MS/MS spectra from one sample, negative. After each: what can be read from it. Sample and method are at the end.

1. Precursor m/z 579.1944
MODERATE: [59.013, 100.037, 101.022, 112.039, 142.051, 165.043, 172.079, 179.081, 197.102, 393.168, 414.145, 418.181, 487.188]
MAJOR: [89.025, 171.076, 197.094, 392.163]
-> Fragments with one fitting formula: 142.051 C6H8NO3-, 89.025 C3H5O3-, 59.013 C2H3O2-. RT 366 s.

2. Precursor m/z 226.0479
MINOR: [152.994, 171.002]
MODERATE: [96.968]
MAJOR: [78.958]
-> Formula candidates: C6H13NO6P- (47% of fragment height). RT 374 s.

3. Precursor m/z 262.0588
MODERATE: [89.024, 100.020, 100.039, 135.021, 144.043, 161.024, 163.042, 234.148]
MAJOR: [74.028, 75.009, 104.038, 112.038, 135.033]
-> Fragments with one fitting formula: 89.024 C3H5O3-, 75.009 C2H3O3-. RT 367 s.

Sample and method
Sample origin: Homo sapiens
MS platform: ABI Sciex 6600 TripleTOF
Genotype: wild type
Strain: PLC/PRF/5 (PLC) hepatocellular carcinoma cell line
Material: Cultured cells
Sample: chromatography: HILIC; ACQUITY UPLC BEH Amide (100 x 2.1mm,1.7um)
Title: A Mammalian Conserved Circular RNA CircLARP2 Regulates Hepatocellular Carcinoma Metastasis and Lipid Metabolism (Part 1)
